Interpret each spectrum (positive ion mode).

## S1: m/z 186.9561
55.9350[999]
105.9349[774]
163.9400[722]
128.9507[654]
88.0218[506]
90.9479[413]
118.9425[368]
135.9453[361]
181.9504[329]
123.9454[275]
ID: Likely inorganic or metal-containing ion. Confidence 0.80. Eluted at 167 s.

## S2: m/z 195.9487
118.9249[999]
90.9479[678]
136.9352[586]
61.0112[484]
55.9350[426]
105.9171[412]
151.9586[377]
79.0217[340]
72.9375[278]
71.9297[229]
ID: Likely inorganic or metal-containing ion. Confidence 0.80. Eluted at 169 s.

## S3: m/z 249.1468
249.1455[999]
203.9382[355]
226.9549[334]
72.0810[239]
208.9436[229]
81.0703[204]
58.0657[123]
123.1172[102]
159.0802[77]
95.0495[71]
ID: Fragments with one fitting formula: 81.0703 C6H9+, 72.0810 C4H10N+, 58.0657 C3H8N+. No confident formula. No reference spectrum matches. Eluted at 169 s.

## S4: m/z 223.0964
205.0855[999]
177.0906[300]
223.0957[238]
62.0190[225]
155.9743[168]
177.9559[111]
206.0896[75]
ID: No confident formula. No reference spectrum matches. Eluted at 170 s.

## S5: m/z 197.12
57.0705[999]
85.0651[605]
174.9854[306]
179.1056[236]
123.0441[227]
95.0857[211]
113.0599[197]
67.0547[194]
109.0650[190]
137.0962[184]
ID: No confident formula. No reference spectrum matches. Eluted at 171 s.

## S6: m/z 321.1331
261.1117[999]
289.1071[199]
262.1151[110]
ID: No confident formula. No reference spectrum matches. Eluted at 171 s.

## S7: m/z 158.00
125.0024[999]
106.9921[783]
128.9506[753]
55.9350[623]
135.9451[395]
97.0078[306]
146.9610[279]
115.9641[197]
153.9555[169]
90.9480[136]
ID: Likely inorganic or metal-containing ion. Confidence 0.80. Eluted at 172 s.

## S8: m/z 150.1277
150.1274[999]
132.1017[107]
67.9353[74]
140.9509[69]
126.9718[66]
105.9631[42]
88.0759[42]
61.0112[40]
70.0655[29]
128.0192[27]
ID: Fragments with one fitting formula: 70.0655 C4H8N+. Possible markers: 70.0655 (proline immonium). No confident formula. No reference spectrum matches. Eluted at 172 s.

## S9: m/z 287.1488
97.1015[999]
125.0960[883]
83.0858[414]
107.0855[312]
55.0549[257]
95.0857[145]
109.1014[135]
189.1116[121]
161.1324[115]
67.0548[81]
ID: Fragments with one fitting formula: 109.1014 C8H13+, 107.0855 C8H11+, 97.1015 C7H13+, 95.0857 C7H11+, 83.0858 C6H11+, 67.0548 C5H7+, 55.0549 C4H7+. No confident formula. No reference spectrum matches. Eluted at 172 s.

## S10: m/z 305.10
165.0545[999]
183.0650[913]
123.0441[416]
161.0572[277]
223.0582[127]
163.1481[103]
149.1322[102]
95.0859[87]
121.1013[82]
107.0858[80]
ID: Fragments with one fitting formula: 107.0858 C8H11+, 95.0859 C7H11+. No confident formula. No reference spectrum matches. Eluted at 175 s.

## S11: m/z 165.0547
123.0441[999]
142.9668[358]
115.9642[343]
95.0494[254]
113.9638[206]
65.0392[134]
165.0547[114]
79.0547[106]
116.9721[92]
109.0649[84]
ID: Fragments with one fitting formula: 79.0547 C6H7+, 65.0392 C5H5+. No confident formula. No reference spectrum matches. Eluted at 177 s.

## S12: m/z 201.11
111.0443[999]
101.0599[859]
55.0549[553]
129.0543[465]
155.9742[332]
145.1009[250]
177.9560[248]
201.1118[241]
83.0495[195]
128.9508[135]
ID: The ion at 101.0599 would be the monomer if this is a proton-bound dimer. No confident formula. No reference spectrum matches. Eluted at 177 s.

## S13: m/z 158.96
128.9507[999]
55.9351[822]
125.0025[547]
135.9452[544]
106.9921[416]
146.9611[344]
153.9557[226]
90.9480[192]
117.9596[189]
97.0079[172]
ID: Likely inorganic or metal-containing ion. Confidence 0.80. Eluted at 178 s.

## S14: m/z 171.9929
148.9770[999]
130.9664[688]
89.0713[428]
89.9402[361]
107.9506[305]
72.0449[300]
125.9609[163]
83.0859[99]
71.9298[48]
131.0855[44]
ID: Likely inorganic or metal-containing ion. Confidence 0.80. Eluted at 178 s.

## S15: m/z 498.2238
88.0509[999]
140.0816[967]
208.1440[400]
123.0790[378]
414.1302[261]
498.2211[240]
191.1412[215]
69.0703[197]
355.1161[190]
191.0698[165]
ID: Fragments with one fitting formula: 140.0816 C6H10N3O+, 69.0703 C5H9+. No confident formula. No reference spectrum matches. Eluted at 178 s.

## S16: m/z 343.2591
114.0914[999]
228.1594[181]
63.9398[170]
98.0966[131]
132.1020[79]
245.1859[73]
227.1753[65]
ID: Fragments with one fitting formula: 98.0966 C6H12N+. No confident formula. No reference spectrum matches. Eluted at 179 s.

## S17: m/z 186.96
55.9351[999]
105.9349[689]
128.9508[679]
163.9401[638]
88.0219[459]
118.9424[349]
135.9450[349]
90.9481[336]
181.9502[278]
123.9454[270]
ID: Likely inorganic or metal-containing ion. Confidence 0.80. Eluted at 179 s.

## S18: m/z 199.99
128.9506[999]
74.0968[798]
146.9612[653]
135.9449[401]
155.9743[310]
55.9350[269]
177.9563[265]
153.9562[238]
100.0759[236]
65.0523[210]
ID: Probably not a sample metabolite as such: iron adduct ion, FeC4H13O3Cl+. Confidence 0.94. Eluted at 179 s.

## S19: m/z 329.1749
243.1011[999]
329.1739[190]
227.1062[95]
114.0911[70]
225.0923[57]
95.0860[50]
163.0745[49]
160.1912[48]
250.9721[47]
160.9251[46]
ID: No confident formula. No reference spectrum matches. Eluted at 180 s.

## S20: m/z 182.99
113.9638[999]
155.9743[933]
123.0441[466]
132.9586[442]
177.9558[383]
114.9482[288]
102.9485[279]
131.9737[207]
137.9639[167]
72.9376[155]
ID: Likely inorganic or metal-containing ion. Confidence 0.80. Eluted at 181 s.

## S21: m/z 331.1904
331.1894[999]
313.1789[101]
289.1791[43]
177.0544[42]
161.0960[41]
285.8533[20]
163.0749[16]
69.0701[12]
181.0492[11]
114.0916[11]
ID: Fragments with one fitting formula: 69.0701 C5H9+. No confident formula. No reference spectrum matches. Eluted at 181 s.

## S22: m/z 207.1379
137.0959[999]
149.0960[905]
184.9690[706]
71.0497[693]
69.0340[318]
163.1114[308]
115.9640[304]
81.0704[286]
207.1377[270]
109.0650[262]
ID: Fragments with one fitting formula: 81.0704 C6H9+, 71.0497 C4H7O+, 69.0340 C4H5O+. No confident formula. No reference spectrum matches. Eluted at 182 s.

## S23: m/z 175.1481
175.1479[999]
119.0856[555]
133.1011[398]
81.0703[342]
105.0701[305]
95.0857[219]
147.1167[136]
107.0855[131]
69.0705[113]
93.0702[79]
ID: Fragments with one fitting formula: 119.0856 C9H11+, 107.0855 C8H11+, 105.0701 C8H9+, 95.0857 C7H11+, 93.0702 C7H9+, 81.0703 C6H9+, 69.0705 C5H9+. No confident formula. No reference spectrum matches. Eluted at 183 s.

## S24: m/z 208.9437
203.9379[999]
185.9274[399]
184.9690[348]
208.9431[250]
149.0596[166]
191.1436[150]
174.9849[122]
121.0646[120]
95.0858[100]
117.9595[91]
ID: Likely inorganic or metal-containing ion. Confidence 0.80. Eluted at 185 s.

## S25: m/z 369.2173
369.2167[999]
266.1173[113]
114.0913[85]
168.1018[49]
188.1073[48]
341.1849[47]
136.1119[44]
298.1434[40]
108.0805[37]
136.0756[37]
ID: Fragments with one fitting formula: 136.1119 C9H14N+, 108.0805 C7H10N+. No confident formula. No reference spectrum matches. Eluted at 186 s.

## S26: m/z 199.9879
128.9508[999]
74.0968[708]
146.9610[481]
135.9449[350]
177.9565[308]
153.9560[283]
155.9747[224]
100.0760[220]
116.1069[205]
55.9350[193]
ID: Probably not a sample metabolite as such: iron adduct ion, FeC5H8N2O3+. Confidence 0.96. Eluted at 190 s.

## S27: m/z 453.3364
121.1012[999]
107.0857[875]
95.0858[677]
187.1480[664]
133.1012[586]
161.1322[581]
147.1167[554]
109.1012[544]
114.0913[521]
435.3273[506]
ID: Fragments with one fitting formula: 109.1012 C8H13+, 107.0857 C8H11+, 95.0858 C7H11+. No confident formula. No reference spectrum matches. Eluted at 191 s.

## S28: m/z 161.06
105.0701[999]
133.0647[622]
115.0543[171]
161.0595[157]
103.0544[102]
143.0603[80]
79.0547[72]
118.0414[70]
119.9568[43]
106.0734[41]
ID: Fragments with one fitting formula: 115.0543 C9H7+, 105.0701 C8H9+, 103.0544 C8H7+, 79.0547 C6H7+. No confident formula. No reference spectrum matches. Eluted at 191 s.

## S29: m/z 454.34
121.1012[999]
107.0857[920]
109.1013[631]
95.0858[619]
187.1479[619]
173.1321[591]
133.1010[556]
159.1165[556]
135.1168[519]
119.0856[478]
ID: Ion formula probably C30H45O3+. The selected precursor is its M+1 isotope peak. Confidence 0.80. Eluted at 191 s.

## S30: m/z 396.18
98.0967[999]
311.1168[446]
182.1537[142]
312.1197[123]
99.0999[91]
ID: Tentatively CC(C)CC(=O)N1CCCC(COc2cccc3c2C(N)=NS(=O)(=O)N3)C1 (C18H26N4O4S, [M+H]+). The selected precursor is its M+1 isotope peak. Confidence 0.59. Eluted at 192 s.

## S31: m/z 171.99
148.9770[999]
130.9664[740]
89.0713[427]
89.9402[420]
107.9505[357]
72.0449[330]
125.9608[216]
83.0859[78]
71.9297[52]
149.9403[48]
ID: Likely inorganic or metal-containing ion. Confidence 0.80. Eluted at 192 s.

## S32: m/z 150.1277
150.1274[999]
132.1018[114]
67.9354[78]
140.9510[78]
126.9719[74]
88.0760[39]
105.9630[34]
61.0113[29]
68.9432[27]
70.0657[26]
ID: Fragments with one fitting formula: 70.0657 C4H8N+. Possible markers: 70.0657 (proline immonium). No confident formula. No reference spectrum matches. Eluted at 192 s.

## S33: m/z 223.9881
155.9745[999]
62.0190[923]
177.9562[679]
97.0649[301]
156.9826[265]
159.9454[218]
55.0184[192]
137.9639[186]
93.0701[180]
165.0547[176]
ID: Likely inorganic or metal-containing ion. Confidence 0.80. Eluted at 193 s.

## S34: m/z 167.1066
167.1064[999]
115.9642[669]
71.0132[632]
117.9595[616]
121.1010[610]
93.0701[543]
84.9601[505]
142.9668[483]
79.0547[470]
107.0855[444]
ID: Fragments with one fitting formula: 107.0855 C8H11+, 93.0701 C7H9+, 79.0547 C6H7+, 71.0132 C3H3O2+. No confident formula. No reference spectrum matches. Eluted at 195 s.

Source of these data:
Source: Euphorbiaceae
MS platform: Q-Exactive Plus
Study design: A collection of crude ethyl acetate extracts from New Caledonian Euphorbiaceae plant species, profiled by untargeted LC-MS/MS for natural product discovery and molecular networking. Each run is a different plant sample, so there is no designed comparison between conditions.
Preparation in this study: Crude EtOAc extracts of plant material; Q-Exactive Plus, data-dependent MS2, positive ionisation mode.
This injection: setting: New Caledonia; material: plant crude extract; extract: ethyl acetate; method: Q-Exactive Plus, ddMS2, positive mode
Title: New Caledonian Euphorbiaceae part1
